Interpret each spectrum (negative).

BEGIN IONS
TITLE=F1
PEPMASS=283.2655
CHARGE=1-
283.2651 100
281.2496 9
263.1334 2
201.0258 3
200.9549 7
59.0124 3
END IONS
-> Likely formula C18H36O2 ([M-H]-, ion C18H35O2-). Retention time: 998 s. Energy setting: 24.

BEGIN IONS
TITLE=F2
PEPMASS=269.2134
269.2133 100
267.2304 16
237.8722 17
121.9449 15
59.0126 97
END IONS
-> Best ion formula, uncertain: C16H29O3-. This scan alone may not settle the call. The spectrum may be mixed. Retention time: 1005 s. Energy setting: 24.

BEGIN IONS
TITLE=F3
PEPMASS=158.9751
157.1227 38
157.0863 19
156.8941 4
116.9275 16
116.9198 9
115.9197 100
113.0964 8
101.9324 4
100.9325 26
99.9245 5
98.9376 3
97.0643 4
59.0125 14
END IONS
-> Likely inorganic or metal-containing ion. (p = 0.80). Retention time: 1007 s. Energy setting: 24.

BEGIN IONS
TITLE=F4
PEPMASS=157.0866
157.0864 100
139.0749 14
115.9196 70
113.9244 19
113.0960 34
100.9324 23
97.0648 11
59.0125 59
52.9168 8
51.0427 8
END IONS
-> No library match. Formula: undetermined. Losses from the precursor: CO2 to 113.0960. The spectrum may be mixed. Retention time: 1018 s. Energy setting: 24.

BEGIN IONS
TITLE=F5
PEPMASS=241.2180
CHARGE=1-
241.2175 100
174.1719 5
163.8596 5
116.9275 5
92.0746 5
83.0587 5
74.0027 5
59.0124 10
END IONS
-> Best ion formula, uncertain: C15H29O2-. This scan alone may not settle the call. Retention time: 1013 s. Energy setting: 24.

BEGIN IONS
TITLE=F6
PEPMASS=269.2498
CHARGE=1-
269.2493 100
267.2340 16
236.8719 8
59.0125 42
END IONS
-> Likely formula C17H34O2 ([M-H]-, ion C17H33O2-). The spectrum may be mixed. Retention time: 1014 s. Energy setting: 24.

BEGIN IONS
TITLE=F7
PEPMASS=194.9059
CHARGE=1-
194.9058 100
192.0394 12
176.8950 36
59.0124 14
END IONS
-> Likely inorganic or metal-containing ion. This scan alone may not settle the call. (p = 0.78). Retention time: 1007 s. Energy setting: 24.

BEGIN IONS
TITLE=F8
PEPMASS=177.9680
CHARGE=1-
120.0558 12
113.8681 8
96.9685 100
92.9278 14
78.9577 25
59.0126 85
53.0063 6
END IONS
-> Likely inorganic or metal-containing ion. (p = 0.80) The spectrum may be mixed. Retention time: 1001 s. Energy setting: 24.

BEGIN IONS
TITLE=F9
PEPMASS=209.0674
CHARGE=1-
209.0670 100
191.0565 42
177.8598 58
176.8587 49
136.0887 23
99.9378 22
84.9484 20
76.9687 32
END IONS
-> Likely inorganic or metal-containing ion. (p = 0.80). Retention time: 1000 s. Energy setting: 24.

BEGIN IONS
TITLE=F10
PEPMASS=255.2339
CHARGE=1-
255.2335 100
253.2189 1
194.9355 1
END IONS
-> Likely formula C16H32O2 ([M-H]-, ion C16H31O2-). Retention time: 1002 s. Energy setting: 24.

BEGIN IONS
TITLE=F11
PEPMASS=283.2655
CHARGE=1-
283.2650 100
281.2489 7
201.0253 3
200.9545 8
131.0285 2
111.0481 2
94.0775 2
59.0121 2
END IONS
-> Likely formula C18H36O2 ([M-H]-, ion C18H35O2-). Retention time: 1008 s. Energy setting: 24.

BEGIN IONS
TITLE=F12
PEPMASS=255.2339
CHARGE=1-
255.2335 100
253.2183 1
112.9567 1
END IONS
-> Best ion formula, uncertain: C16H31O2-. This scan alone may not settle the call. Retention time: 1012 s. Energy setting: 24.

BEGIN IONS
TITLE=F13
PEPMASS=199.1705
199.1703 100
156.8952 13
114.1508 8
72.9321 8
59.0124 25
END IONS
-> Best ion formula, uncertain: C12H23O2-. This scan alone may not settle the call. Retention time: 1006 s. Energy setting: 24.

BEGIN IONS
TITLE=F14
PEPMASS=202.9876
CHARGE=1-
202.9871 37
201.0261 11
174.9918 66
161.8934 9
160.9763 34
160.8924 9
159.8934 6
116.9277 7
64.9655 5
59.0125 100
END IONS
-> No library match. Formula: undetermined. Losses from the precursor: CO to 174.9918, C2H2O to 160.9763. Retention time: 1006 s. Energy setting: 24.

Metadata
Organism or sample type: Homo sapiens
Instrument: Thermo Q Exactive Orbitrap
This injection: material: cultured cells; strain: THP1; genotype: IFITM3 overexpression; group: THP1 Oe-IFITM3; chromatography: Reversed phase; ACQUITY UPLC HSS T3 (150 x 2.1mm,1.8um)
Study: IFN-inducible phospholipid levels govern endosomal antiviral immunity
